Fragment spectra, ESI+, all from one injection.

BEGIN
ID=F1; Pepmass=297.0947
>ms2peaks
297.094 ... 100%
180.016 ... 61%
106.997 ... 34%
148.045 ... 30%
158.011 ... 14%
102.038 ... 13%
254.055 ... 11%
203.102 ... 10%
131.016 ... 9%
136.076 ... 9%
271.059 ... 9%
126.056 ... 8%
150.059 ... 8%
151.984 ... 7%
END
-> Tentatively Penicillamine disulfide, CC(C)(SSC(C)(C)C(N)C(=O)O)C(N)C(=O)O (C10H20N2O4S2, [M+H]+). Class: Carboxylic acids and derivatives. RT = 37 s.
Ranked candidates for C10H20N2O4S2 [M+H]+: 0.61 Penicillamine disulfide, CC(C)(SSC(C)(C)C(N)C(=O)O)C(N)C(=O)O; 0.39 other
Annotated peaks: 297.094 C10H21N2O4S2+ (precursor); 203.102 C8H15N2O4+ loss of C2H6S2; 180.016 C5H10NO2S2+; 151.984 C3H6NO2S2+; 150.059 C5H12NO2S+; 148.045 C5H10NO2S+; 136.076 C8H10NO+; 131.016 C5H7O2S+; 126.056 C6H8NO2+; 106.997 C3H7S2+; 102.038 C4H8NS+

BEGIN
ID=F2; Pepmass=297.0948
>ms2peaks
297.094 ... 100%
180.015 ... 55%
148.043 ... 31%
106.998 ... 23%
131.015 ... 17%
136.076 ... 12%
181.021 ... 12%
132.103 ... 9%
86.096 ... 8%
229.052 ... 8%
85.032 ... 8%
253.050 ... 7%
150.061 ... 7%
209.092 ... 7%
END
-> Tentatively Penicillamine disulfide, CC(C)(SSC(C)(C)C(N)C(=O)O)C(N)C(=O)O (C10H20N2O4S2, [M+H]+). Class: Carboxylic acids and derivatives. RT = 35 s.
Ranked candidates for C10H20N2O4S2 [M+H]+: 0.61 Penicillamine disulfide, CC(C)(SSC(C)(C)C(N)C(=O)O)C(N)C(=O)O; 0.39 other
Annotated peaks: 297.094 C10H21N2O4S2+ (precursor); 180.015 C5H10NO2S2+; 148.043 C5H10NO2S+; 136.076 C8H10NO+; 132.103 C6H14NO2+; 131.015 C5H7O2S+; 106.998 C3H7S2+; 86.096 C5H12N+

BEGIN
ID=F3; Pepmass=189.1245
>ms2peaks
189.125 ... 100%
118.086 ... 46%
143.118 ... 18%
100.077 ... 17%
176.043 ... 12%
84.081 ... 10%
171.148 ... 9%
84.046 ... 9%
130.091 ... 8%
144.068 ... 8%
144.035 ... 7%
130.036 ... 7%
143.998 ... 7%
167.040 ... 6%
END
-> C8H17N2O3+; most likely C8H16N2O3 as [M+H]+. No structure assigned. Class: Carboxylic acids and derivatives. RT = 32 s.
Annotated peaks: 189.125 C8H17N2O3+ (precursor); 143.118 C7H15N2O+ loss of CH2O2; 118.086 C5H12NO2+ loss of C3H5NO; 100.077 C5H10NO+ loss of C3H7NO2; 84.081 C5H10N+; 84.046 C4H6NO+

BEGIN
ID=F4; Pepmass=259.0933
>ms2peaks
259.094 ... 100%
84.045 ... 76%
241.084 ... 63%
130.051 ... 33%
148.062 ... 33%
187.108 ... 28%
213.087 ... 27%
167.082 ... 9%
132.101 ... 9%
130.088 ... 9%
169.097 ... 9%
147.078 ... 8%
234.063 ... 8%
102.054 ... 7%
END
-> The ion is C10H15N2O6+. Class: Carboxylic acids and derivatives. This scan alone may not settle the call. RT = 30 s.
Ranked candidates for C10H14N2O6 [M+H]+: 0.25 O=C(O)CCC1N=C(O)C(CCC(=O)O)N=C1O; 0.05 PyroGlu-Glu, O=C(O)CCC(NC(=O)C1CCC(=O)N1)C(=O)O; 0.04 5,10-dioxo-1,6-diazecane-2,7-dicarboxylic acid, O=C1CCC(C(=O)O)NC(=O)CCC(C(=O)O)N1; 0.66 other
Annotated peaks: 259.094 C10H15N2O6+ (precursor); 241.084 C10H13N2O5+ loss of H2O; 213.087 C9H13N2O4+ loss of CH2O2; 187.108 C8H15N2O3+ loss of C2O3; 169.097 C8H13N2O2+ loss of C2H2O4; 167.082 C8H11N2O2+ loss of C2H4O4; 148.062 C5H10NO4+; 147.078 C5H11N2O3+; 130.088 C6H12NO2+; 130.051 C5H8NO3+; 102.054 C4H8NO2+; 84.045 C4H6NO+

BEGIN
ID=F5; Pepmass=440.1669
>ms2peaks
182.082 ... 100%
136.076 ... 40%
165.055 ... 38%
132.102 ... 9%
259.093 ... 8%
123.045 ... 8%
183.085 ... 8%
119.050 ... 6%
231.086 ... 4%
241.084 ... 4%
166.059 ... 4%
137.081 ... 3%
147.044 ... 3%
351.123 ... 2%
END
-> Tentatively Glu-Glu-Tyr, NC(CCC(=O)O)C(=O)NC(CCC(=O)O)C(=O)NC(Cc1ccc(O)cc1)C(=O)O or a related isomer (C19H25N3O9, [M+H]+). RT = 35 s.
Ranked candidates for C19H25N3O9 [M+H]+: 0.41 Glu-Glu-Tyr, NC(CCC(=O)O)C(=O)NC(CCC(=O)O)C(=O)NC(Cc1ccc(O)cc1)C(=O)O; 0.03 Glu-Tyr-Glu, NC(CCC(=O)O)C(=O)NC(Cc1ccc(O)cc1)C(=O)NC(CCC(=O)O)C(=O)O; 0.56 other
Annotated peaks: 259.093 C10H15N2O6+; 231.086 C10H15O6+; 182.082 C9H12NO3+; 165.055 C9H9O3+; 136.076 C8H10NO+; 132.102 C6H14NO2+; 123.045 C7H7O2+; 119.050 C8H7O+

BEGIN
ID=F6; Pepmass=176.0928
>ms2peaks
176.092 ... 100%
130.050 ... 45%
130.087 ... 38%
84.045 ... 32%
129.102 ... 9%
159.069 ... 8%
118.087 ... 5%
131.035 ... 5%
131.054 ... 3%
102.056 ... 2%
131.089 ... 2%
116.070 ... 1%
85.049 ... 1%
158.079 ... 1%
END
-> [M+H]+ of C7H13NO4, probably Poly(gamma-ethyl L-glutamate), CCOC(=O)CCC(N)C(=O)O. Class: Carboxylic acids and derivatives. RT = 32 s.
Ranked candidates for C7H13NO4 [M+H]+: 0.74 Poly(gamma-ethyl L-glutamate), CCOC(=O)CCC(N)C(=O)O; 0.26 other
Annotated peaks: 176.092 C7H14NO4+ (precursor); 131.035 C5H7O4+ loss of C2H7N; 130.087 C6H12NO2+ loss of CH2O2; 130.050 C5H8NO3+ loss of C2H6O; 118.087 C5H12NO2+ loss of C2H2O2; 102.056 C4H8NO2+ from *CCC(N)C(=O)O; 84.045 C4H6NO+ loss of C3H8O3

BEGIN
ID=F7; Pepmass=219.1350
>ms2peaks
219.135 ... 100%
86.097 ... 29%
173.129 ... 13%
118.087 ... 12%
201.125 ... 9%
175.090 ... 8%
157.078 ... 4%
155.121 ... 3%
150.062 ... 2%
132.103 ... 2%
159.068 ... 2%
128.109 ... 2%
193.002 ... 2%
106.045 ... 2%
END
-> C9H19N2O4+; most likely C9H18N2O4 as [M+H]+. No structure assigned. Class: Carboxylic acids and derivatives. RT = 34 s.
Ranked candidates for C9H18N2O4 [M+H]+: 0.14 Serylleucine, CC(C)CC(NC(=O)C(N)CO)C(=O)O; 0.06 CC(C)CC(NC(=O)C(O)CN)C(=O)O; 0.80 other
Annotated peaks: 219.135 C9H19N2O4+ (precursor); 201.125 C9H17N2O3+ loss of H2O; 173.129 C8H17N2O2+ loss of CH2O2; 132.103 C6H14NO2+ loss of C3H5NO2; 128.109 C7H14NO+ loss of C2H5NO3; 118.087 C5H12NO2+; 86.097 C5H12N+

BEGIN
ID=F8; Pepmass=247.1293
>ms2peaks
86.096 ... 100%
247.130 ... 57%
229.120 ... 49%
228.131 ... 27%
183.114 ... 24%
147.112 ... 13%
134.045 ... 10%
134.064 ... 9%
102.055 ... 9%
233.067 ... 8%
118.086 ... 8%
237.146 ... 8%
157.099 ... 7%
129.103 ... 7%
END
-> Tentative composition C10H19N2O5+. Class: Carboxylic acids and derivatives. RT = 39 s.
Ranked candidates for C10H18N2O5 [M+H]+: 0.13 Leu-Asp, CC(C)CC(N)C(=O)NC(CC(=O)O)C(=O)O; 0.09 Ile-Asp, CCC(C)C(N)C(=O)NC(CC(=O)O)C(=O)O; 0.78 other
Annotated peaks: 247.130 C10H19N2O5+ (precursor); 229.120 C10H17N2O4+ loss of H2O; 183.114 C9H15N2O2+ loss of CH2O2 + H2O; 157.099 C7H13N2O2+ loss of C3H6O3; 147.112 C6H15N2O2+; 134.045 C4H8NO4+; 129.103 C6H13N2O+; 118.086 C5H12NO2+; 102.055 C4H8NO2+; 86.096 C5H12N+

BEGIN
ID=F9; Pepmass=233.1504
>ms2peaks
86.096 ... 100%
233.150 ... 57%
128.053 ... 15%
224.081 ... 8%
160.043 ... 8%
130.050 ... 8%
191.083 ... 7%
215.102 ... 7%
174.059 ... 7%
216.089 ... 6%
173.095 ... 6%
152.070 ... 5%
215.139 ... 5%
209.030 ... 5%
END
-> Tentative composition C10H21N2O4+. RT = 35 s.
Annotated peaks: 233.150 C10H21N2O4+ (precursor); 215.139 C10H19N2O3+ loss of H2O; 152.070 C8H10NO2+ loss of C2H11NO2; 130.050 C5H8NO3+; 86.096 C5H12N+

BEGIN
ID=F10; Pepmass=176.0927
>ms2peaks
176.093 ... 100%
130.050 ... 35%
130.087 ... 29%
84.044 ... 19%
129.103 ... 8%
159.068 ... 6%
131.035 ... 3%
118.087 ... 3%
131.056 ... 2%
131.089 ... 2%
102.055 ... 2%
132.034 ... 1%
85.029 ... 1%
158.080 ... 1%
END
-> [M+H]+ of C7H13NO4, probably Poly(gamma-ethyl L-glutamate), CCOC(=O)CCC(N)C(=O)O. Class: Carboxylic acids and derivatives. RT = 34 s.
Ranked candidates for C7H13NO4 [M+H]+: 0.75 Poly(gamma-ethyl L-glutamate), CCOC(=O)CCC(N)C(=O)O; 0.25 other
Annotated peaks: 176.093 C7H14NO4+ (precursor); 131.035 C5H7O4+ loss of C2H7N; 130.087 C6H12NO2+ loss of CH2O2; 130.050 C5H8NO3+ loss of C2H6O; 118.087 C5H12NO2+ loss of C2H2O2; 102.055 C4H8NO2+ from *CCC(N)C(=O)O; 84.044 C4H6NO+ loss of C3H8O3

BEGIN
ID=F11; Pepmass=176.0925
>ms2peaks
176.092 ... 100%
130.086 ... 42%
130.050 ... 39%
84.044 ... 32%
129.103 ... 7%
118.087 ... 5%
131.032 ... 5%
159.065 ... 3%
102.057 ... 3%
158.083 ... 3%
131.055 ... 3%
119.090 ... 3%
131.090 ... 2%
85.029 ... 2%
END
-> [M+H]+ of C7H13NO4, probably Poly(gamma-ethyl L-glutamate), CCOC(=O)CCC(N)C(=O)O. Class: Carboxylic acids and derivatives. RT = 32 s.
Ranked candidates for C7H13NO4 [M+H]+: 0.75 Poly(gamma-ethyl L-glutamate), CCOC(=O)CCC(N)C(=O)O; 0.25 other
Annotated peaks: 176.092 C7H14NO4+ (precursor); 159.065 C7H11O4+ loss of NH3; 130.086 C6H12NO2+ loss of CH2O2; 130.050 C5H8NO3+ loss of C2H6O; 118.087 C5H12NO2+ loss of C2H2O2; 102.057 C4H8NO2+ from *CCC(N)C(=O)O; 85.029 C4H5O2+ loss of C3H9NO2; 84.044 C4H6NO+ loss of C3H8O3

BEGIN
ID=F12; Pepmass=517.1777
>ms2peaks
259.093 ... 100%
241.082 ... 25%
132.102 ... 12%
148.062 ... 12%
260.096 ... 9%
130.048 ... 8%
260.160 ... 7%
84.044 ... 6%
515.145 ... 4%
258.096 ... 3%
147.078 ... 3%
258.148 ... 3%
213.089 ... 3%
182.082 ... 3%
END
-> Tentative composition C20H29N4O12+. RT = 39 s.
Annotated peaks: 260.160 C11H22N3O4+; 259.093 C10H15N2O6+; 241.082 C10H13N2O5+; 148.062 C5H10NO4+; 132.102 C6H14NO2+; 84.044 C4H6NO+

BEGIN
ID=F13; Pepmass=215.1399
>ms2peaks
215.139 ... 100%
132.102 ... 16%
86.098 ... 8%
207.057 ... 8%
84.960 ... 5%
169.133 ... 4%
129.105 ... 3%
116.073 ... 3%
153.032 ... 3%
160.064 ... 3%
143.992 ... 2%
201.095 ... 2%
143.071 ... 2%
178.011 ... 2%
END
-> The ion is C10H19N2O3+. This scan alone may not settle the call. RT = 37 s

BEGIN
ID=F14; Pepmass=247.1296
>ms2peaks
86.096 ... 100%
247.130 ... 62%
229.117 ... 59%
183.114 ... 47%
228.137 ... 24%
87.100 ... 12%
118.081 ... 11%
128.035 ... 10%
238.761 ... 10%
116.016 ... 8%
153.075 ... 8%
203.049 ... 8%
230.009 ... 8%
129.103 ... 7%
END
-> C10H19N2O5+; most likely C10H18N2O5 as [M+H]+. No structure assigned. This scan alone may not settle the call. RT = 42 s.
Ranked candidates for C10H18N2O5 [M+H]+: 0.24 2-amino-5-[[(1S)-1-carboxybutyl]amino]-5-oxopentanoic acid, CCCC(NC(=O)CCC(N)C(=O)O)C(=O)O; 0.21 gamma-glutamylvaline, CC(C)C(NC(=O)CCC(N)C(=O)O)C(=O)O; 0.55 other
Annotated peaks: 247.130 C10H19N2O5+ (precursor); 229.117 C10H17N2O4+ loss of H2O; 183.114 C9H15N2O2+ loss of CH2O2 + H2O; 153.075 C5H13O5+ loss of C5H6N2; 129.103 C6H13N2O+; 128.035 C5H6NO3+; 86.096 C5H12N+

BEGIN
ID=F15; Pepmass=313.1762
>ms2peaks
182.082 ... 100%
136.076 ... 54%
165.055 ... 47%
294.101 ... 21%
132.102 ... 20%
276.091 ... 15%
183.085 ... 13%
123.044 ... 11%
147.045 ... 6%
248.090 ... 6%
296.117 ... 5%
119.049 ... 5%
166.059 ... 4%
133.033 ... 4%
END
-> Ranked ion formulas (unconfirmed): C15H25N2O5+ 0.21. RT = 36 s

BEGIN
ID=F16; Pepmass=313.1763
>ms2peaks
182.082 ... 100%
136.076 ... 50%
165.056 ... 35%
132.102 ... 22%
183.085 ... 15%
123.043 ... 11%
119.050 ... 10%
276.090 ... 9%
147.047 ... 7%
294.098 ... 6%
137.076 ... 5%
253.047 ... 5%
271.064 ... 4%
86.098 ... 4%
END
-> Tentative composition C20H25O3+. This spectrum alone may not be enough to confirm it. Much of the strong signal is not assigned to this ion. RT = 39 s

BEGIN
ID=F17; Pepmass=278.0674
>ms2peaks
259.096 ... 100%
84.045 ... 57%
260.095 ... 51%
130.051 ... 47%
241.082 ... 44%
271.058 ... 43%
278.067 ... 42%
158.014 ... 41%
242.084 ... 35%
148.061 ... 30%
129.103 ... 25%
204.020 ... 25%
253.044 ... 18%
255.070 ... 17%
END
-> Unknown. RT = 41 s

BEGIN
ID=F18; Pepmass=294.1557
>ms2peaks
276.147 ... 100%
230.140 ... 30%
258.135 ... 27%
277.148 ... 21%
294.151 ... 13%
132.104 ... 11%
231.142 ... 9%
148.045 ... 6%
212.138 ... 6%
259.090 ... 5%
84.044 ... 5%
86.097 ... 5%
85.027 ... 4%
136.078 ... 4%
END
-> C12H24NO7+; most likely C12H23NO7 as [M+H]+. No structure assigned. RT = 42 s.
Annotated peaks: 276.147 C12H22NO6+ loss of H2O; 258.135 C12H20NO5+ loss of 2 H2O; 230.140 C11H20NO4+ loss of CH2O2 + H2O; 86.097 C5H12N+; 85.027 C4H5O2+; 84.044 C4H6NO+

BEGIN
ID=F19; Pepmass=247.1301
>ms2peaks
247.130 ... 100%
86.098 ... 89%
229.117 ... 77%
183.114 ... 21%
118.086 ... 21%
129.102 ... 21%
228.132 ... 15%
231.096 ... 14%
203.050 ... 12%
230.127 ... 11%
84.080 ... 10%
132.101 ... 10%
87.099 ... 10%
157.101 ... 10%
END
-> Tentative composition C10H19N2O5+. Class: Carboxylic acids and derivatives. RT = 40 s.
Ranked candidates for C10H18N2O5 [M+H]+: 0.05 Ile-Asp, CCC(C)C(N)C(=O)NC(CC(=O)O)C(=O)O; 0.04 Leu-Asp, CC(C)CC(N)C(=O)NC(CC(=O)O)C(=O)O; 0.03 beta-Aspartylleucine, CC(C)CC(NC(=O)CC(N)C(=O)O)C(=O)O; 0.88 other
Annotated peaks: 247.130 C10H19N2O5+ (precursor); 231.096 C9H15N2O5+ loss of CH4; 229.117 C10H17N2O4+ loss of H2O; 183.114 C9H15N2O2+ loss of CH2O2 + H2O; 132.101 C6H14NO2+; 129.102 C6H13N2O+; 118.086 C5H12NO2+; 86.098 C5H12N+; 84.080 C5H10N+

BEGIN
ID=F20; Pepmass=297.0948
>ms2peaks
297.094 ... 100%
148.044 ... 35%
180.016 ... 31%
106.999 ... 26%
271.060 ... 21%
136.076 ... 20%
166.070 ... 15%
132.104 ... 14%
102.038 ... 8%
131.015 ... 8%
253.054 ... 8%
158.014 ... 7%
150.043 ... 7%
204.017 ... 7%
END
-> Tentatively Penicillamine disulfide, CC(C)(SSC(C)(C)C(N)C(=O)O)C(N)C(=O)O (C10H20N2O4S2, [M+H]+). Class: Carboxylic acids and derivatives. RT = 36 s.
Ranked candidates for C10H20N2O4S2 [M+H]+: 0.61 Penicillamine disulfide, CC(C)(SSC(C)(C)C(N)C(=O)O)C(N)C(=O)O; 0.39 other
Annotated peaks: 297.094 C10H21N2O4S2+ (precursor); 253.054 C9H17O4S2+ loss of CH4N2; 204.017 C7H10NO2S2+ loss of C3H11NO2; 180.016 C5H10NO2S2+; 148.044 C5H10NO2S+; 136.076 C8H10NO+; 132.104 C6H14NO2+; 131.015 C5H7O2S+; 106.999 C3H7S2+; 102.038 C4H8NS+

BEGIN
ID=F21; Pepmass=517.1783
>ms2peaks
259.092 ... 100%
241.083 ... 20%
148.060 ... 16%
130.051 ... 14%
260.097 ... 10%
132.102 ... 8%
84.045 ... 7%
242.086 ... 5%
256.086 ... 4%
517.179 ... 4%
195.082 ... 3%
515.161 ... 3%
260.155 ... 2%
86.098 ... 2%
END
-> Tentative composition C20H29N4O12+. RT = 40 s.
Annotated peaks: 517.179 C20H29N4O12+ (precursor); 259.092 C10H15N2O6+; 256.086 C17H10N3+; 241.083 C10H13N2O5+; 148.060 C5H10NO4+; 132.102 C6H14NO2+; 130.051 C5H8NO3+; 84.045 C4H6NO+

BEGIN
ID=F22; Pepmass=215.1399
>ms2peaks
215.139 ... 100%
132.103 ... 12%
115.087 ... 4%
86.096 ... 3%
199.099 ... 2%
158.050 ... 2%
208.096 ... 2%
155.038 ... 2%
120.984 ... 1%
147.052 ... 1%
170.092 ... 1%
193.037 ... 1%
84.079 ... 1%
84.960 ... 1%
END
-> The ion is C10H19N2O3+. This scan alone may not settle the call. RT = 39 s.
Annotated peaks: 215.139 C10H19N2O3+ (precursor); 132.103 C6H14NO2+ loss of C4H5NO; 115.087 C5H11N2O+; 86.096 C5H12N+

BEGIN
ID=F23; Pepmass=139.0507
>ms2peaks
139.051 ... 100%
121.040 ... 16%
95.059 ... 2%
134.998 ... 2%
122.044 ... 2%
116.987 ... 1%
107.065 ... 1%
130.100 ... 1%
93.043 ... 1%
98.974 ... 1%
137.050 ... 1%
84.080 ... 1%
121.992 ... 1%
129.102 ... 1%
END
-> C6H7N2O2+; most likely C6H6N2O2 as [M+H]+. No structure assigned. This scan alone may not settle the call. RT = 28 s.
Ranked candidates for C6H6N2O2 [M+H]+: 0.33 Urocanic acid, O=C(O)C=Cc1cnc[nH]1; 0.06 2-aminonicotinic acid, Nc1ncccc1C(=O)O; 0.04 1H-diazepine-5-carboxylic acid, O=C(O)C1=CC=NNC=C1; 0.03 4-aminonicotinic acid, Nc1ccncc1C(=O)O; 0.54 other
Annotated peaks: 139.051 C6H7N2O2+ (precursor); 121.040 C6H5N2O+ loss of H2O; 95.059 C5H7N2+ loss of CO2

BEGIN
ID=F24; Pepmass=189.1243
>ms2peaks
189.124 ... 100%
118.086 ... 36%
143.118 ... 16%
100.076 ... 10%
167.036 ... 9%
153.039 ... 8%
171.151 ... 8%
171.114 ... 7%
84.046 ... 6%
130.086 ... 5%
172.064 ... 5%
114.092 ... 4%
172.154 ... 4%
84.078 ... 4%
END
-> C8H17N2O3+; most likely C8H16N2O3 as [M+H]+. No structure assigned. Class: Carboxylic acids and derivatives. RT = 34 s.
Annotated peaks: 189.124 C8H17N2O3+ (precursor); 171.114 C8H15N2O2+ loss of H2O; 143.118 C7H15N2O+ loss of CH2O2; 130.086 C6H12NO2+ loss of C2H5NO; 118.086 C5H12NO2+ loss of C3H5NO; 114.092 C6H12NO+ loss of C2H5NO2; 100.076 C5H10NO+ loss of C3H7NO2

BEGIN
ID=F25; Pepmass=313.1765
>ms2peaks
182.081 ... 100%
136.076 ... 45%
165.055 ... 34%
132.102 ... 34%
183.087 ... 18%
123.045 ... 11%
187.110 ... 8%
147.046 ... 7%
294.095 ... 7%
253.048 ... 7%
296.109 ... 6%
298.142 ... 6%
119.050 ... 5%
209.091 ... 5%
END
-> Ranked ion formulas (unconfirmed): C15H25N2O5+ 0.13. RT = 40 s

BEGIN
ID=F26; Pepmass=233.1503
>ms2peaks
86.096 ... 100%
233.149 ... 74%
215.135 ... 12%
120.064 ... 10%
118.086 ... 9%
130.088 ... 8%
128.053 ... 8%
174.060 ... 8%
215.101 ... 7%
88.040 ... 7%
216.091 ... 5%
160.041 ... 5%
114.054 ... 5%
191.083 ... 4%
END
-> C10H21N2O4+; most likely C10H20N2O4 as [M+H]+. No structure assigned. Class: Carboxylic acids and derivatives. RT = 37 s.
Ranked candidates for C10H20N2O4 [M+H]+: 0.11 Ile-Thr, CCC(C)C(N)C(=O)NC(C(=O)O)C(C)O; 0.03 CCC(C)C(NC(=O)C(N)CO)C(=O)OC (in silico); 0.86 other
Annotated peaks: 233.149 C10H21N2O4+ (precursor); 130.088 C6H12NO2+; 118.086 C5H12NO2+; 114.054 C5H8NO2+; 88.040 C3H6NO2+; 86.096 C5H12N+

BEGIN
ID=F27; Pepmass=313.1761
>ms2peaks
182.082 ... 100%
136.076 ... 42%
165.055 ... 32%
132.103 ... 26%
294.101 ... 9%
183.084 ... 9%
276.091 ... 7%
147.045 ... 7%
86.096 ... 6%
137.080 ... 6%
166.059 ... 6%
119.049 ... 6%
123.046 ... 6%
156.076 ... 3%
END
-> Tentative composition C20H25O3+. This spectrum alone may not be enough to confirm it. Much of the strong signal is not assigned to this ion. RT = 38 s

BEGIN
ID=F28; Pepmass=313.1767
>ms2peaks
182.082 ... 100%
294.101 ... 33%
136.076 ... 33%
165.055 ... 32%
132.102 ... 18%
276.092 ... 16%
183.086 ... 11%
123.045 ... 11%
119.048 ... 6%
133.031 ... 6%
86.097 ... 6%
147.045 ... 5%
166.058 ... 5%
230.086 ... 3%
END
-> Tentative composition C20H25O3+. This spectrum alone may not be enough to confirm it. Much of the strong signal is not assigned to this ion. RT = 35 s

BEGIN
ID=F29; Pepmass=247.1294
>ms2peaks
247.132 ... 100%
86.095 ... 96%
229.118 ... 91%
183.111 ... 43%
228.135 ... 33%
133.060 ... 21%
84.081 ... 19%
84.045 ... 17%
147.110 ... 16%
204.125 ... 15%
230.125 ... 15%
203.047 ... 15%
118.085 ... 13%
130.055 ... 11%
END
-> C10H19N2O5+; most likely C10H18N2O5 as [M+H]+. No structure assigned. Class: Carboxylic acids and derivatives. RT = 37 s.
Ranked candidates for C10H18N2O5 [M+H]+: 0.06 Ile-Asp, CCC(C)C(N)C(=O)NC(CC(=O)O)C(=O)O; 0.05 beta-Aspartylleucine, CC(C)CC(NC(=O)CC(N)C(=O)O)C(=O)O; 0.05 Leu-Asp, CC(C)CC(N)C(=O)NC(CC(=O)O)C(=O)O; 0.84 other
Annotated peaks: 247.132 C10H19N2O5+ (precursor); 229.118 C10H17N2O4+ loss of H2O; 204.125 C9H18NO4+ loss of HNCO; 183.111 C9H15N2O2+ loss of CH2O2 + H2O; 133.060 C4H9N2O3+; 118.085 C5H12NO2+; 86.095 C5H12N+; 84.081 C5H10N+; 84.045 C4H6NO+

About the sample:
Organism: Mus musculus
Instrument: maXis
Preparation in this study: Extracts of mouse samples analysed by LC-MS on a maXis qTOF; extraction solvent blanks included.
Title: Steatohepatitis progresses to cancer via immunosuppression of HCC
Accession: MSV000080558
